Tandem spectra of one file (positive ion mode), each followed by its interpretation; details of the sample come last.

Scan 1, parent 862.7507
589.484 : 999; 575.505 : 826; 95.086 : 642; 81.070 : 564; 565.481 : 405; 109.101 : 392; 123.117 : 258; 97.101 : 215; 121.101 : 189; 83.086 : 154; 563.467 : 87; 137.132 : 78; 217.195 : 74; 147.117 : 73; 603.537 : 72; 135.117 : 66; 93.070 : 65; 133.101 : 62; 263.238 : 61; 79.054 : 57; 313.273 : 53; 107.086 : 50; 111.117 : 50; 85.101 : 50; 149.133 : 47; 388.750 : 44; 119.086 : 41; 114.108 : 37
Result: Likely formula C53H96O7 ([M+NH4]+, ion C53H100NO7+). Likely class: Glycerolipids. RT = 1274 s.
Assigned peaks: 603.537 = C39H71O4+; 589.484 = C37H65O5+; 575.505 = C37H67O4+; 565.481 = C35H65O5+; 563.467 = C35H63O5+; 313.273 = C19H37O3+; 263.238 = C18H31O+; 217.195 = C16H25+; 149.133 = C11H17+; 147.117 = C11H15+; 137.132 = C10H17+; 135.117 = C10H15+; 133.101 = C10H13+; 123.117 = C9H15+; 121.101 = C9H13+; 119.086 = C9H11+; 111.117 = C8H15+; 109.101 = C8H13+; 107.086 = C8H11+; 97.101 = C7H13+; 95.086 = C7H11+; 93.070 = C7H9+; 85.101 = C6H13+; 83.086 = C6H11+; 81.070 = C6H9+; 79.054 = C6H7+

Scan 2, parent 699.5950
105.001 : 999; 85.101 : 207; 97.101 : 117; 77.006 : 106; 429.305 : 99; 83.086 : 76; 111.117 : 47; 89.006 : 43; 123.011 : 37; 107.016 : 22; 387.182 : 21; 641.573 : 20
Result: Ion formula probably C42H83O5S+. RT = 1276 s.
Ranked candidates for C42H82O5S [M+H]+: octadecyl 3-(3-octadecoxy-3-oxopropyl)sulfinylpropanoate, CCCCCCCCCCCCCCCCCCOC(=O)CCS(=O)CCC(=O)OCCCCCCCCCCCCCCCCCC, p=23%; CC(C)CCCCCCCCCCCCCCCOC(=O)CC[S+]([O-])CCC(=O)OCCCCCCCCCCCCCCCC(C)C (in silico), p=3%; other, p=74%
Assigned peaks: 429.305 = C24H45O4S+; 111.117 = C8H15+; 105.001 = C3H5O2S+; 97.101 = C7H13+; 89.006 = C3H5OS+; 85.101 = C6H13+; 83.086 = C6H11+; 77.006 = C2H5OS+

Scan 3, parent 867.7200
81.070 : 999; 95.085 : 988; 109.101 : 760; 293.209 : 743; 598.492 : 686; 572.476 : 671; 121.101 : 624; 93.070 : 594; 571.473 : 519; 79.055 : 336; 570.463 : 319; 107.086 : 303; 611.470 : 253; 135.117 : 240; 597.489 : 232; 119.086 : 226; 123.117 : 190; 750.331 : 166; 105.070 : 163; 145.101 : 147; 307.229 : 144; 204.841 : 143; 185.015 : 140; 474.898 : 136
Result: By mass alone: 145.101 C11H13+, 135.117 C10H15+, 123.117 C9H15+, 121.101 C9H13+, 119.086 C9H11+, 109.101 C8H13+, 107.086 C8H11+, 105.070 C8H9+, 95.085 C7H11+, 93.070 C7H9+, 81.070 C6H9+, 79.055 C6H7+. RT = 1276 s

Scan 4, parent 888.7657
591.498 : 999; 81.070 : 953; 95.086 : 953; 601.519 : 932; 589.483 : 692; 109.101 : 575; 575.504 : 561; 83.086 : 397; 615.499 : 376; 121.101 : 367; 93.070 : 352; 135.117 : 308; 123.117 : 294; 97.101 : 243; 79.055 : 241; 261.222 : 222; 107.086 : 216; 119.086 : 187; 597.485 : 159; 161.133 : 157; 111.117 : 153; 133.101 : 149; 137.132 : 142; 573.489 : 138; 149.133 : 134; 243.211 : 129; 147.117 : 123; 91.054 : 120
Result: Ion formula probably C55H102NO7+. RT = 1276 s.
Assigned peaks: 615.499 = C39H67O5+; 601.519 = C39H69O4+; 591.498 = C37H67O5+; 589.483 = C37H65O5+; 575.504 = C37H67O4+; 573.489 = C37H65O4+; 261.222 = C18H29O+; 243.211 = C18H27+; 161.133 = C12H17+; 149.133 = C11H17+; 147.117 = C11H15+; 137.132 = C10H17+; 135.117 = C10H15+; 133.101 = C10H13+; 123.117 = C9H15+; 121.101 = C9H13+; 119.086 = C9H11+; 111.117 = C8H15+; 109.101 = C8H13+; 107.086 = C8H11+; 97.101 = C7H13+; 95.086 = C7H11+; 93.070 = C7H9+; 91.054 = C7H7+; 83.086 = C6H11+; 81.070 = C6H9+; 79.055 = C6H7+

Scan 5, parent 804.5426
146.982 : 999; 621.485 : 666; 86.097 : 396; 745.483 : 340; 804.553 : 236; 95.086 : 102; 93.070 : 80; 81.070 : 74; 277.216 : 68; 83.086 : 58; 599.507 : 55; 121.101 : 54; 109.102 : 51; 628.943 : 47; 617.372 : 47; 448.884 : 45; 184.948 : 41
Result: By mass alone: 121.101 C9H13+, 109.102 C8H13+, 95.086 C7H11+, 93.070 C7H9+, 86.097 C5H12N+, 83.086 C6H11+, 81.070 C6H9+. Commonly read as 86.097 (leucine or isoleucine immonium), though other structures fit. RT = 1277 s

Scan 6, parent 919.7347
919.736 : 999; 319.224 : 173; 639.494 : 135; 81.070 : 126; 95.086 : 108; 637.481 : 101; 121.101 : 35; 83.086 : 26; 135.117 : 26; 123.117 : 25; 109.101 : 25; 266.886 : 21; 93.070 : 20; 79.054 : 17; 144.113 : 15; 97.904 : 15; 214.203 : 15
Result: Ion formula probably C57H100NaO7+. RT = 1277 s.
Assigned peaks: 919.736 = precursor; 639.494 = C39H68NaO5+; 319.224 = C18H32NaO3+; 135.117 = C10H15+; 123.117 = C9H15+; 121.101 = C9H13+; 109.101 = C8H13+; 95.086 = C7H11+; 93.070 = C7H9+; 83.086 = C6H11+; 81.070 = C6H9+; 79.054 = C6H7+

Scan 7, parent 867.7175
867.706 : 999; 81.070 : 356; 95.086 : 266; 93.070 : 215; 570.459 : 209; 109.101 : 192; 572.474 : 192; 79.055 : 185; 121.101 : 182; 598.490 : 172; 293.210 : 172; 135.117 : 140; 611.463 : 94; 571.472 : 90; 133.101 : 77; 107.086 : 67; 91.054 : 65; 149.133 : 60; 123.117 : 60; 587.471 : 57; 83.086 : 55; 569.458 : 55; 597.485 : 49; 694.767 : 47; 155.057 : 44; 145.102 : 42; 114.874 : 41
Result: By mass alone: 149.133 C11H17+, 145.102 C11H13+, 135.117 C10H15+, 133.101 C10H13+, 123.117 C9H15+, 121.101 C9H13+, 109.101 C8H13+, 107.086 C8H11+, 95.086 C7H11+, 93.070 C7H9+, 91.054 C7H7+, 83.086 C6H11+, 81.070 C6H9+, 79.055 C6H7+. Commonly read as 91.054 (benzyl or tropylium), though other structures fit. RT = 1277 s

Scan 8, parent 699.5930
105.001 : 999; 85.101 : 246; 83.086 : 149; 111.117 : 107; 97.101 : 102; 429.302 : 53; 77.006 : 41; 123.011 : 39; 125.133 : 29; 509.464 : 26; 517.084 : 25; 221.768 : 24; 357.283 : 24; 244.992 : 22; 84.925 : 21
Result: Ion formula probably C42H83O5S+. RT = 1277 s.
Ranked candidates for C42H82O5S [M+H]+: octadecyl 3-(3-octadecoxy-3-oxopropyl)sulfinylpropanoate, CCCCCCCCCCCCCCCCCCOC(=O)CCS(=O)CCC(=O)OCCCCCCCCCCCCCCCCCC, p=23%; CC(C)CCCCCCCCCCCCCCCOC(=O)CC[S+]([O-])CCC(=O)OCCCCCCCCCCCCCCCC(C)C (in silico), p=3%; other, p=74%
Assigned peaks: 429.302 = C24H45O4S+; 111.117 = C8H15+; 105.001 = C3H5O2S+; 97.101 = C7H13+; 85.101 = C6H13+; 83.086 = C6H11+; 77.006 = C2H5OS+

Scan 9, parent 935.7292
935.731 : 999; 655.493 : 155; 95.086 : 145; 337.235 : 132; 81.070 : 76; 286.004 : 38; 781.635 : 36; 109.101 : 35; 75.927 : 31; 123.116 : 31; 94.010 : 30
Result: Ion formula probably C57H100NaO8+. RT = 1278 s.
Assigned peaks: 935.731 = precursor; 337.235 = C18H34NaO4+; 123.116 = C9H15+; 109.101 = C8H13+; 95.086 = C7H11+; 81.070 = C6H9+

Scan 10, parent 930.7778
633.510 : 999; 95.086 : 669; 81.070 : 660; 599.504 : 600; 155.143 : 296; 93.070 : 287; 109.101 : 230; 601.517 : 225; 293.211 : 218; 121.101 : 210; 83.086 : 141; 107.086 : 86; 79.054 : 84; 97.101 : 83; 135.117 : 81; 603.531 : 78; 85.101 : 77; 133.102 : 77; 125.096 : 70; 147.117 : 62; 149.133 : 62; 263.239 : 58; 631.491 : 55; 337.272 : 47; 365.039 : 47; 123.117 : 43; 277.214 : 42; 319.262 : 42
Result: Ion formula probably C57H104NO8+. RT = 1278 s.
Assigned peaks: 633.510 = C39H69O6+; 631.491 = C39H67O6+; 601.517 = C39H69O4+; 599.504 = C39H67O4+; 319.262 = C21H35O2+; 293.211 = C18H29O3+; 155.143 = C10H19O+; 149.133 = C11H17+; 147.117 = C11H15+; 135.117 = C10H15+; 133.102 = C10H13+; 125.096 = C8H13O+; 123.117 = C9H15+; 121.101 = C9H13+; 109.101 = C8H13+; 107.086 = C8H11+; 97.101 = C7H13+; 95.086 = C7H11+; 93.070 = C7H9+; 85.101 = C6H13+; 83.086 = C6H11+; 81.070 = C6H9+; 79.054 = C6H7+

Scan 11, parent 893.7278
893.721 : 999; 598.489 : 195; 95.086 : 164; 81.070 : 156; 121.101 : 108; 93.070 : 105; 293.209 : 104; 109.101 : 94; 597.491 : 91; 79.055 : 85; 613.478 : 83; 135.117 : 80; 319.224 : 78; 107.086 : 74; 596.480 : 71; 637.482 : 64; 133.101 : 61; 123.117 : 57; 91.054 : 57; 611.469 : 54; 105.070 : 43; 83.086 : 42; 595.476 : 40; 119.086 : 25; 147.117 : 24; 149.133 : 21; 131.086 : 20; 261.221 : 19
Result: By mass alone: 149.133 C11H17+, 147.117 C11H15+, 135.117 C10H15+, 133.101 C10H13+, 131.086 C10H11+, 123.117 C9H15+, 121.101 C9H13+, 119.086 C9H11+, 109.101 C8H13+, 107.086 C8H11+, 105.070 C8H9+, 95.086 C7H11+, 93.070 C7H9+, 91.054 C7H7+, 83.086 C6H11+, 81.070 C6H9+, 79.055 C6H7+. Commonly read as 91.054 (benzyl or tropylium), though other structures fit. RT = 1279 s

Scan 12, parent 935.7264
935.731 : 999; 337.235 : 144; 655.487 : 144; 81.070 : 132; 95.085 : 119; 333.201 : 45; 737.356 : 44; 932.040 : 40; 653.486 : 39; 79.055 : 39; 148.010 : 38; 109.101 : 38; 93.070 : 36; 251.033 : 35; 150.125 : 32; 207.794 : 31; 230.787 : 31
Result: Ion formula probably C57H100NaO8+. RT = 1280 s.
Assigned peaks: 935.731 = precursor; 337.235 = C18H34NaO4+; 109.101 = C8H13+; 95.085 = C7H11+; 93.070 = C7H9+; 81.070 = C6H9+; 79.055 = C6H7+

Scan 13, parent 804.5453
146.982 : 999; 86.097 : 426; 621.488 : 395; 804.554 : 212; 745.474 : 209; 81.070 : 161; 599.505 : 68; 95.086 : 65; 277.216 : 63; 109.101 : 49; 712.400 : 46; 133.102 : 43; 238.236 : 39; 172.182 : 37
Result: Mass differences fit C3H9N to 745.474. By mass alone: 95.086 C7H11+, 86.097 C5H12N+, 81.070 C6H9+. Commonly read as 86.097 (leucine or isoleucine immonium), though other structures fit. RT = 1281 s

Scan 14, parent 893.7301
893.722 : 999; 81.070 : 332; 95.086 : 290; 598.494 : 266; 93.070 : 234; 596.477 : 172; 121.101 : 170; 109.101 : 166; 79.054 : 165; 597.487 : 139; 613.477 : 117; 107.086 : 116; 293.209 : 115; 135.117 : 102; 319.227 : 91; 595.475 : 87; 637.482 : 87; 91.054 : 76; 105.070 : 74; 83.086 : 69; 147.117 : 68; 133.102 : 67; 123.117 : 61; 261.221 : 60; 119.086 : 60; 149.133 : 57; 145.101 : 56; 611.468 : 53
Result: By mass alone: 149.133 C11H17+, 147.117 C11H15+, 145.101 C11H13+, 135.117 C10H15+, 133.102 C10H13+, 123.117 C9H15+, 121.101 C9H13+, 119.086 C9H11+, 109.101 C8H13+, 107.086 C8H11+, 105.070 C8H9+, 95.086 C7H11+, 93.070 C7H9+, 91.054 C7H7+, 83.086 C6H11+, 81.070 C6H9+, 79.054 C6H7+. Commonly read as 91.054 (benzyl or tropylium), though other structures fit. RT = 1282 s

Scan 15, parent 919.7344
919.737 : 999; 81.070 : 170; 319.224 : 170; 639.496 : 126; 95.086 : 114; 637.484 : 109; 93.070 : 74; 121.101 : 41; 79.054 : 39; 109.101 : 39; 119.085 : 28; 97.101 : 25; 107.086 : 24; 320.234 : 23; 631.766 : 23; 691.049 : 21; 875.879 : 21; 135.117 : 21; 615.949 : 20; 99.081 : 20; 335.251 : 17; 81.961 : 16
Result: Ion formula probably C57H100NaO7+. RT = 1282 s.
Assigned peaks: 919.737 = precursor; 319.224 = C18H32NaO3+; 135.117 = C10H15+; 121.101 = C9H13+; 119.085 = C9H11+; 109.101 = C8H13+; 107.086 = C8H11+; 99.081 = C6H11O+; 97.101 = C7H13+; 95.086 = C7H11+; 93.070 = C7H9+; 81.070 = C6H9+; 79.054 = C6H7+

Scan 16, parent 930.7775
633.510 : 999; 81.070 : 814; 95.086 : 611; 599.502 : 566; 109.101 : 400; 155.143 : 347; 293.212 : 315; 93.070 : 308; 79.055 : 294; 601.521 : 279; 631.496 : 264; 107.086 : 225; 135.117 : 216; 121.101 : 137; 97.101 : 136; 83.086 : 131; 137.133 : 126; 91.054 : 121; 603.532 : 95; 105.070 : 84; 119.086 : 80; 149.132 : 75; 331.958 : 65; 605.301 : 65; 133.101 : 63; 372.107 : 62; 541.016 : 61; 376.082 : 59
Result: Ion formula probably C57H104NO8+. RT = 1283 s.
Assigned peaks: 633.510 = C39H69O6+; 631.496 = C39H67O6+; 601.521 = C39H69O4+; 599.502 = C39H67O4+; 293.212 = C18H29O3+; 155.143 = C10H19O+; 149.132 = C11H17+; 137.133 = C10H17+; 135.117 = C10H15+; 133.101 = C10H13+; 121.101 = C9H13+; 119.086 = C9H11+; 109.101 = C8H13+; 107.086 = C8H11+; 105.070 = C8H9+; 97.101 = C7H13+; 95.086 = C7H11+; 93.070 = C7H9+; 91.054 = C7H7+; 83.086 = C6H11+; 81.070 = C6H9+; 79.055 = C6H7+

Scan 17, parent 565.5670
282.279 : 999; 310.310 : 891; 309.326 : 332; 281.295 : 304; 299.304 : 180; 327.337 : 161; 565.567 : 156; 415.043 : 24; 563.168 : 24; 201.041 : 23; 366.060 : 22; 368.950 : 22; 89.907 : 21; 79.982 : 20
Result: Tentatively N-[2-(hexadecanoylamino)ethyl]octadecanamide, CCCCCCCCCCCCCCCCCC(=O)NCCNC(=O)CCCCCCCCCCCCCCC or a related isomer (C36H72N2O2, [M+H]+). Likely class: Fatty Acyls. RT = 1285 s.
Ranked candidates for C36H72N2O2 [M+H]+: N-[2-(hexadecanoylamino)ethyl]octadecanamide, CCCCCCCCCCCCCCCCCC(=O)NCCNC(=O)CCCCCCCCCCCCCCC, p=43%; other, p=57%
Assigned peaks: 565.567 = precursor; 327.337 = C20H43N2O+; 310.310 = C20H40NO+; 309.326 = C20H41N2+; 299.304 = C18H39N2O+; 282.279 = C18H36NO+; 281.295 = C18H37N2+

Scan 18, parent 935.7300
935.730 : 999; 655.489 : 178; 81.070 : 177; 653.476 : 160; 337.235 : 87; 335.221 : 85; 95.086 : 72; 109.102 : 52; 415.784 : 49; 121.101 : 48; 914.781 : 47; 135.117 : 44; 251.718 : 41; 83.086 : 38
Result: Ion formula probably C57H100NaO8+. RT = 1286 s.
Assigned peaks: 935.730 = precursor; 655.489 = C39H68NaO6+; 337.235 = C18H34NaO4+; 135.117 = C10H15+; 121.101 = C9H13+; 109.102 = C8H13+; 95.086 = C7H11+; 83.086 = C6H11+; 81.070 = C6H9+

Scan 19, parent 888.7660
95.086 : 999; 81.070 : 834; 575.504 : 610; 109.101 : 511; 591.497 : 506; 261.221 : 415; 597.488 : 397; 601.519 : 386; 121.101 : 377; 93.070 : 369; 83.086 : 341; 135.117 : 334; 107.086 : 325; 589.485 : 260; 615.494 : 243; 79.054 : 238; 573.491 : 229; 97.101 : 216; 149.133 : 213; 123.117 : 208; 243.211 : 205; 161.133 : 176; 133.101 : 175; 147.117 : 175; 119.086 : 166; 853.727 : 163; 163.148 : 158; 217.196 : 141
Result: Ion formula probably C55H102NO7+. RT = 1287 s.
Assigned peaks: 853.727 = C55H97O6+ (H2O + NH3 lost); 601.519 = C39H69O4+; 591.497 = C37H67O5+; 589.485 = C37H65O5+; 575.504 = C37H67O4+; 573.491 = C37H65O4+; 261.221 = C18H29O+; 243.211 = C18H27+; 217.196 = C16H25+; 163.148 = C12H19+; 161.133 = C12H17+; 149.133 = C11H17+; 147.117 = C11H15+; 135.117 = C10H15+; 133.101 = C10H13+; 123.117 = C9H15+; 121.101 = C9H13+; 119.086 = C9H11+; 109.101 = C8H13+; 107.086 = C8H11+; 97.101 = C7H13+; 95.086 = C7H11+; 93.070 = C7H9+; 83.086 = C6H11+; 81.070 = C6H9+; 79.054 = C6H7+

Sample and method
Source: Serratia plymuthica
MS platform: Q-Exactive
Preparation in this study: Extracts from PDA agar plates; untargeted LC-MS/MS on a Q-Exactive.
This injection: treatment: monoculture; medium: PDA agar
Data set: Fusarium - Serratia Interaction
